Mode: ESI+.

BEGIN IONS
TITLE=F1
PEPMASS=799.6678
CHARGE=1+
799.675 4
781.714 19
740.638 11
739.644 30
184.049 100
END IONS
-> Probably SM 41:2;O2, C46H91N2O6P, as [M+H]+. A better scan would help confirm this. Estimated probability 0.78. Eluted at 23.1 min.

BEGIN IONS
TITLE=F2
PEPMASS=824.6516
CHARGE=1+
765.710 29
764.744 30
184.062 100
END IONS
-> Ion formula probably C48H91NO7P+. A better scan would help confirm this. Much of the strong signal is not assigned to this ion. Eluted at 23.1 min.

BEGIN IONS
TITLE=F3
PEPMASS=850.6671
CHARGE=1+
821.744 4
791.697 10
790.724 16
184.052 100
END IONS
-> Probably PC O-42:5, C50H92NO7P, as [M+H]+. A better scan would help confirm this. Estimated probability 0.75. Eluted at 23.2 min.

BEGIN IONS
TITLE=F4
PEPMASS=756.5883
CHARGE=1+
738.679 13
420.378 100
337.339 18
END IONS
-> The ion is C43H83NO7P+. A better scan would help confirm this. Eluted at 23.3 min.

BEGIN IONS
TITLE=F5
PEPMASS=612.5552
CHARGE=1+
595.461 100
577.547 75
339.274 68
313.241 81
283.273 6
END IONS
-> Ion formula probably C37H74NO5+. Eluted at 23.3 min.

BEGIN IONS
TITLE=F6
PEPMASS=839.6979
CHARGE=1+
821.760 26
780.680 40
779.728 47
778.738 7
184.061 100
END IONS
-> Ion formula probably C49H96N2O6P+. A better scan would help confirm this. Eluted at 23.4 min.

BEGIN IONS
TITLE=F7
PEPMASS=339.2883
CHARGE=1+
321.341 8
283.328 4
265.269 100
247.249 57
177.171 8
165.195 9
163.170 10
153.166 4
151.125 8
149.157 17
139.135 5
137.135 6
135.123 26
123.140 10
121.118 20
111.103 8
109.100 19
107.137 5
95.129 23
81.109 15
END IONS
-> The ion is C21H39O3+. A better scan would help confirm this. Eluted at 23.4 min.

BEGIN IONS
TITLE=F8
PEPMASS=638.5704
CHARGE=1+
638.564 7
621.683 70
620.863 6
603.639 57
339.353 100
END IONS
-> The ion is C39H76NO5+. A better scan would help confirm this. Much of the strong signal is not assigned to this ion. Eluted at 23.4 min.

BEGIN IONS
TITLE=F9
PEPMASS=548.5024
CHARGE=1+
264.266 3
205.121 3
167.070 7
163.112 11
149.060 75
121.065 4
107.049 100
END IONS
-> [M+NH4]+ of C35H62O3; probably Irganox 1076, CCCCCCCCCCCCCCCCCCOC(=O)CCc1cc(C(C)(C)C)c(O)c(C(C)(C)C)c1 or a near isomer. Likely class: Fatty Acyls. Estimated probability 0.81. Eluted at 23.4 min.
Structure candidates for C35H62O3 [M+NH4]+, most likely first: 81% Irganox 1076, CCCCCCCCCCCCCCCCCCOC(=O)CCc1cc(C(C)(C)C)c(O)c(C(C)(C)C)c1 | 19% none of these
Peaks: 107.049 C7H7O+ | 121.065 C8H9O+ | 149.060 C9H9O2+ | 163.112 C11H15O+ | 167.070 C9H11O3+

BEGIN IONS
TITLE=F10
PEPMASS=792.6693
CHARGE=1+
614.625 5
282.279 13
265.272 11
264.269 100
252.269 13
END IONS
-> Probably HexCer 42:2;O2, C48H91NO8, as [M+H-H2O]+. Estimated probability 0.81. Eluted at 23.5 min.
Peaks: 252.269 C17H34N+ | 264.269 C18H34N+ | 282.279 C18H36NO+ | 614.625 C42H80NO+

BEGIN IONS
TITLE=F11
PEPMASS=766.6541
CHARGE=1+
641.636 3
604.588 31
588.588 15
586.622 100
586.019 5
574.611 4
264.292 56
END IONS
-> The ion is C46H88NO7+. A better scan would help confirm this. Eluted at 23.6 min.

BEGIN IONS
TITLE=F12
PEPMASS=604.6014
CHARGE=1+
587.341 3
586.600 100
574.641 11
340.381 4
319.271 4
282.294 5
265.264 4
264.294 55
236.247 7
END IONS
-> The ion is C40H78NO2+. A better scan would help confirm this. Much of the strong signal is not assigned to this ion. Eluted at 23.6 min.

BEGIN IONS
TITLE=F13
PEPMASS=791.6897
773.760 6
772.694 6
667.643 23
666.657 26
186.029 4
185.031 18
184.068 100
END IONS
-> Ion formula probably C45H94N2O6P+. What was isolated is the M+2 isotope of that ion. Eluted at 23.6 min.

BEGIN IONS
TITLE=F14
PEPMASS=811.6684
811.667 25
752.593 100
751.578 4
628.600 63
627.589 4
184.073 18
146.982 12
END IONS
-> Probably SM 40:0;O2, C45H93N2O6P, as [M+Na]+. Estimated probability 0.77. Eluted at 23.7 min.
Peaks: 146.982 C2H5NaO4P+ | 752.593 C42H84NNaO6P+ | 811.667 C45H93N2NaO6P+ precursor

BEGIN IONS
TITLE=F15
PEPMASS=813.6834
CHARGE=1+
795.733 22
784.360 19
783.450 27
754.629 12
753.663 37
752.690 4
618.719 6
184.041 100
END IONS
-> Ion formula probably C47H94N2O6P+. A better scan would help confirm this. Eluted at 23.7 min.

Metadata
Organism or sample type: Homo sapiens
Instrument: LTQ Velos ETD
Material: blood plasma
Clinical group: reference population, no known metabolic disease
Method: LC-MS/MS lipidomics positive mode
Dataset: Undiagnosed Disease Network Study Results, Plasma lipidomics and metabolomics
